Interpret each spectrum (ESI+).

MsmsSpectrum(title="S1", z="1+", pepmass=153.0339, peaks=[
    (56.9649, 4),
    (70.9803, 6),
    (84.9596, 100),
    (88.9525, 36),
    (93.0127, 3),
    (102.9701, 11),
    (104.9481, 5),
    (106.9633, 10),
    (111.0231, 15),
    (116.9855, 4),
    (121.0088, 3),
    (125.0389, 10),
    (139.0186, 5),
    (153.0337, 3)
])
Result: Losses from the precursor: CO to 125.0389, C2H2O to 111.0231. RT 8.2 min.

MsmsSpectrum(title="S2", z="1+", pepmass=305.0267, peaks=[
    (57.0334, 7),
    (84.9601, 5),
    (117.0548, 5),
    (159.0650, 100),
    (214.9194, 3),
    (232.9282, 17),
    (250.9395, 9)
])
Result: Formula candidates: C7H14O11P+ 0.32. RT 7.5 min.

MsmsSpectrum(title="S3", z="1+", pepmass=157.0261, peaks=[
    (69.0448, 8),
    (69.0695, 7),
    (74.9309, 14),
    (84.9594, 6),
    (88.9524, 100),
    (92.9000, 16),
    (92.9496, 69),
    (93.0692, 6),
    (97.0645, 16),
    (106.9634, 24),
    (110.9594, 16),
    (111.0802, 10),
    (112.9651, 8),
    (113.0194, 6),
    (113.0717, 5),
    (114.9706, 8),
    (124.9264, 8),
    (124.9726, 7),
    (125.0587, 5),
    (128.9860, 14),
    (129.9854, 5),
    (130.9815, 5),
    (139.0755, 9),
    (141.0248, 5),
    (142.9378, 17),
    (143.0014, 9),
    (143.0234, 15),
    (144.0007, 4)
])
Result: Likely inorganic or metal-containing ion. (p = 0.65). RT 6.3 min.

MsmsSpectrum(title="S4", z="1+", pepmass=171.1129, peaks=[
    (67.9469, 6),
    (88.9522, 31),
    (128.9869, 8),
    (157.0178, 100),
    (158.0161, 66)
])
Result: Best ion formula, uncertain: C8H15N2O2+. RT 6.5 min.

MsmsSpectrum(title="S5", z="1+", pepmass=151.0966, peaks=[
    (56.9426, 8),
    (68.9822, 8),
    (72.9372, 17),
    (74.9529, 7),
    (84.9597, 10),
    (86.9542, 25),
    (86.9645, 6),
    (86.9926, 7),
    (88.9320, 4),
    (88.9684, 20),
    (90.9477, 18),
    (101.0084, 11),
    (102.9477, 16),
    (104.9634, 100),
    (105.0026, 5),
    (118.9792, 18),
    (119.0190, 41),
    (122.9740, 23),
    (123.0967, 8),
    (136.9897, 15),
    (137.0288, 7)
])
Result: Best ion formula, uncertain: C6H15O4+. Much of the strong signal is not assigned to this ion. RT 7.3 min.

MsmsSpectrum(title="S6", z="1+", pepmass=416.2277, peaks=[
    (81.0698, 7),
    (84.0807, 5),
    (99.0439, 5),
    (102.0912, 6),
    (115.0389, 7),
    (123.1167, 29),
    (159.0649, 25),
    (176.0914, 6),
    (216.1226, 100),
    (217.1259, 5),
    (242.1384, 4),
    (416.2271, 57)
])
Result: Likely formula C20H33NO8 ([M+H]+, ion C20H34NO8+). (p = 0.81). RT 6.1 min.
Peak formulas, by exact mass: 81.0698: C6H9+; 84.0807: C5H10N+; 99.0439: C5H7O2+; 102.0912: C5H12NO+; 115.0389: C5H7O3+; 123.1167: C9H15+; 159.0649: C7H11O4+; 176.0914: C7H14NO4+; 216.1226: C10H18NO4+; 242.1384: C12H20NO4+ (C8H14O4 lost); 416.2271: C20H34NO8+ precursor
Structure candidates for C20H33NO8 [M+H]+, most likely first: COC(=O)CCC(=O)OCCN1C(C)(C)CC(OC(=O)CCC(=O)O)CC1(C)C (in silico): 0.13; other: 0.87

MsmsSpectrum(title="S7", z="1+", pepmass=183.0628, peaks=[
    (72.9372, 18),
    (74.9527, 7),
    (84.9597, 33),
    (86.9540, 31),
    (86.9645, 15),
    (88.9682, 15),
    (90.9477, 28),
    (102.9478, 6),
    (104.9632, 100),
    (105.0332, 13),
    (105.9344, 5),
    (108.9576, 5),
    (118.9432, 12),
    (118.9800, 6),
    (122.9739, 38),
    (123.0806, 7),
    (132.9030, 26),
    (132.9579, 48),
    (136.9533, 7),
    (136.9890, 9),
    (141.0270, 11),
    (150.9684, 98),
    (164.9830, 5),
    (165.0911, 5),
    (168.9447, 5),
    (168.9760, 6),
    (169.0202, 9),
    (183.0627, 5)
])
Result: Likely inorganic or metal-containing ion. (p = 0.80). RT 5.9 min.

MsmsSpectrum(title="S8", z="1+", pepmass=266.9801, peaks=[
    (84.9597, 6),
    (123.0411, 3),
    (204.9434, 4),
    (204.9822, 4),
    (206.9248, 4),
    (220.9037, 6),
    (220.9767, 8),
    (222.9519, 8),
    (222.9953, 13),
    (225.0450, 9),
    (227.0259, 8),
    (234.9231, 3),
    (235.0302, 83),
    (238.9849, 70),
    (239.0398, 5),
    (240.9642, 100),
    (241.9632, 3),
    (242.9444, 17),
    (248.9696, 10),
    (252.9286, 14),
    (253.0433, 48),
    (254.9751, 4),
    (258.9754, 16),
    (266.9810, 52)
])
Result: Likely inorganic or metal-containing ion. (p = 0.65). RT 8.9 min.

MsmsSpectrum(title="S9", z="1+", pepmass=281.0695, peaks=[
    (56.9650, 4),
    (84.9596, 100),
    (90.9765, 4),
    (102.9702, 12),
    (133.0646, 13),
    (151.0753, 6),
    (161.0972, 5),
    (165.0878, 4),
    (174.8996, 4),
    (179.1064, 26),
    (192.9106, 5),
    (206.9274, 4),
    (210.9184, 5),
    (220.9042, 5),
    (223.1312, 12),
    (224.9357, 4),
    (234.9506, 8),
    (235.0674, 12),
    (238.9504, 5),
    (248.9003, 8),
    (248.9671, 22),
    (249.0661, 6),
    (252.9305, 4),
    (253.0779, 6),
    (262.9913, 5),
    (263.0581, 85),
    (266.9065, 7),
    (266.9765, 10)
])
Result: Losses from the precursor: H2O to 263.0581. RT 8.9 min.

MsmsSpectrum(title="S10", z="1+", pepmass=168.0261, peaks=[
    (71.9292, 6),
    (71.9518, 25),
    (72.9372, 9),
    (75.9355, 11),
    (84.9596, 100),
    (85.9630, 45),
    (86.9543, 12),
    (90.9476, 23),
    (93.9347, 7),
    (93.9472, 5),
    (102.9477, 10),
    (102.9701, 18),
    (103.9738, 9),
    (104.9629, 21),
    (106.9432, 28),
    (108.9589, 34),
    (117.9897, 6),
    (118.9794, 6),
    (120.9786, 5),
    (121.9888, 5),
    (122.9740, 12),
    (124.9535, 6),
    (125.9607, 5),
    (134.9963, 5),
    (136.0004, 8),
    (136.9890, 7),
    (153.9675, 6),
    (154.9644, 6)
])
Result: Likely inorganic or metal-containing ion. (p = 0.80). RT 7.5 min.

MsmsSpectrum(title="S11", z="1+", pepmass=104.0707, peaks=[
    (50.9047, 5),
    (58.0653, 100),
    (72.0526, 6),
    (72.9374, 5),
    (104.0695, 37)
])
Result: Likely formula C4H9NO2 ([M+H]+, ion C4H10NO2+). Likely class: Carboxylic acids and derivatives. (p = 0.78). RT 8.8 min.
Peak formulas, by exact mass: 58.0653: C3H8N+ (CH2O2 lost); 104.0695: C4H10NO2+ precursor
Structure candidates for C4H9NO2 [M+H]+, most likely first: Dimethylglycine, CN(C)CC(=O)O: 0.30; N-Ethylglycine, CCNCC(=O)O: 0.04; other: 0.66

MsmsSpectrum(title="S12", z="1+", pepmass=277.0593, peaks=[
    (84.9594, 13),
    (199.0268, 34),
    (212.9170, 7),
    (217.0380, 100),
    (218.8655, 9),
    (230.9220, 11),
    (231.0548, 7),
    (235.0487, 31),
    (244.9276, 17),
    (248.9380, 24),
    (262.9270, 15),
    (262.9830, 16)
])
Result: Losses from the precursor: C2H2O to 235.0487, C2H4O2 to 217.0380. RT 6.1 min.

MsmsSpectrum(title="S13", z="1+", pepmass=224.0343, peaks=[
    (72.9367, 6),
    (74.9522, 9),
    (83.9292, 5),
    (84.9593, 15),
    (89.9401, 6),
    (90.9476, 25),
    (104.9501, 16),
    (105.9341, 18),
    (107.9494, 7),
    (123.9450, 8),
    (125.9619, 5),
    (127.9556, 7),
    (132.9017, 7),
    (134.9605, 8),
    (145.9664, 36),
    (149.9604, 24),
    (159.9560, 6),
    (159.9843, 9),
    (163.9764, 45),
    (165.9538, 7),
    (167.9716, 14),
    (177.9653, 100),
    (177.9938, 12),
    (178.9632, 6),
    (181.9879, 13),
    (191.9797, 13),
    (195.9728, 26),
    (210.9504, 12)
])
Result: Likely inorganic or metal-containing ion. (p = 0.80). RT 8.1 min.

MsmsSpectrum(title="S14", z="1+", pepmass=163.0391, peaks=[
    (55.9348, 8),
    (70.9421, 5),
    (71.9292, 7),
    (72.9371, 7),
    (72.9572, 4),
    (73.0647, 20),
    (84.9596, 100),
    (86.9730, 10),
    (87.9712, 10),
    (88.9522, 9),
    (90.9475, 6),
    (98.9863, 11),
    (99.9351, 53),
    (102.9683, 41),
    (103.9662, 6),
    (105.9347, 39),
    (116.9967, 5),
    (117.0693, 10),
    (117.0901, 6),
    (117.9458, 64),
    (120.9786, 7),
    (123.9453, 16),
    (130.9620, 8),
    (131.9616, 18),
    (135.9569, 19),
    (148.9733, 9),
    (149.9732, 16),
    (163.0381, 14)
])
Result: Likely inorganic or metal-containing ion. (p = 0.80). RT 8.3 min.

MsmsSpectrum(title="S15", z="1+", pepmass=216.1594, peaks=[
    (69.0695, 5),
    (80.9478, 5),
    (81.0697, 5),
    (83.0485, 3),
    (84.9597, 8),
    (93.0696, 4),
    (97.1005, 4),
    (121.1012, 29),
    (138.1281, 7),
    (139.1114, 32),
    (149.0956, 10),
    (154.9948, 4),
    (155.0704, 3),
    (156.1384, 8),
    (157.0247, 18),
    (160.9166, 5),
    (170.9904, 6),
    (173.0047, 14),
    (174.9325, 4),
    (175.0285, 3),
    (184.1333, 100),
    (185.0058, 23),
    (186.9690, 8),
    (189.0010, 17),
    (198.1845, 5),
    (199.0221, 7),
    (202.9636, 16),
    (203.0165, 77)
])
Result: Likely formula C11H21NO3 ([M+H]+, ion C11H22NO3+). (p = 0.78). RT 8.6 min.
Peak formulas, by exact mass: 69.0695: C5H9+ (C6H13NO3 lost); 81.0697: C6H9+ (C5H13NO3 lost); 93.0696: C7H9+ (C4H13NO3 lost); 97.1005: C7H13+ (C4H9NO3 lost); 121.1012: C9H13+ (C2H9NO3 lost); 138.1281: C9H16N+ (C2H6O3 lost); 139.1114: C9H15O+ (C2H7NO2 lost); 149.0956: C10H13O+ (CH9NO2 lost); 156.1384: C9H18NO+ (C2H4O2 lost); 184.1333: C10H18NO2+ (CH4O lost)

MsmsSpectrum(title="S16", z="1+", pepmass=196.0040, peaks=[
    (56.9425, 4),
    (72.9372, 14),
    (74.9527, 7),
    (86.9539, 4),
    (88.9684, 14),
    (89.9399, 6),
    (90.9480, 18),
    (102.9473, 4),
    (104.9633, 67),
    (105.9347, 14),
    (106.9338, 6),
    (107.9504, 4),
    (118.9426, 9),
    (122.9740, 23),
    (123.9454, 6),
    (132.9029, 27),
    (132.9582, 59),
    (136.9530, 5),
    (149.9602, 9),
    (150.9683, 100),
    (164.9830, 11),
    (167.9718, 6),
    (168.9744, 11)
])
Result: Likely inorganic or metal-containing ion. (p = 0.80). RT 8.0 min.

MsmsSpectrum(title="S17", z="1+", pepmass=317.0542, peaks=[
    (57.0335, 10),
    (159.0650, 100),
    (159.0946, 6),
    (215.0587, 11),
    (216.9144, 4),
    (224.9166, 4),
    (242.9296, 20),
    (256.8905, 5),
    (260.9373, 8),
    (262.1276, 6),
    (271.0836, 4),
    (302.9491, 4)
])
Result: Formula candidates: C9H17O10S+ 0.10. RT 7.5 min.

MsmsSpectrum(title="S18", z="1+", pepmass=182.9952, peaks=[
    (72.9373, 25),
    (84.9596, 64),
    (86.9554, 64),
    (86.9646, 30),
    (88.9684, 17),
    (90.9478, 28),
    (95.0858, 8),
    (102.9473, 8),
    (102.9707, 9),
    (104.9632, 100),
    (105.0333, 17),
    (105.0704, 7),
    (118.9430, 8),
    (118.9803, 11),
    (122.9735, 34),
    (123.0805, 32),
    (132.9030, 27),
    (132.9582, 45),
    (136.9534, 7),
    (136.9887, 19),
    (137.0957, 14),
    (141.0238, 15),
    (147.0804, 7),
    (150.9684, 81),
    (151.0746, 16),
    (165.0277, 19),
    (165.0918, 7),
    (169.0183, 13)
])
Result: Likely inorganic or metal-containing ion. (p = 0.80). RT 7.7 min.

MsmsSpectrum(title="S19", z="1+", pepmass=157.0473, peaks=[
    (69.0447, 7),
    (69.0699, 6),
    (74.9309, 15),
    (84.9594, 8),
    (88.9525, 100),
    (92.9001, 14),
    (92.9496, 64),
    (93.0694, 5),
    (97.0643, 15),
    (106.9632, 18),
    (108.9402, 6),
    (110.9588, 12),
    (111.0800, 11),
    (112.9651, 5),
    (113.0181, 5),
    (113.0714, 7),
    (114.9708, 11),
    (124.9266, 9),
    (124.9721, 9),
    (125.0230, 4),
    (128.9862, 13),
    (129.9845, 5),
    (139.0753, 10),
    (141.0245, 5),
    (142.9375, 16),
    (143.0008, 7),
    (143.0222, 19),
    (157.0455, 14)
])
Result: No annotation. RT 6.6 min.

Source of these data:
Sample origin: Mus musculus
Acquired on: Q Exactive HF
Run details: material: pancreatic islets
Dataset: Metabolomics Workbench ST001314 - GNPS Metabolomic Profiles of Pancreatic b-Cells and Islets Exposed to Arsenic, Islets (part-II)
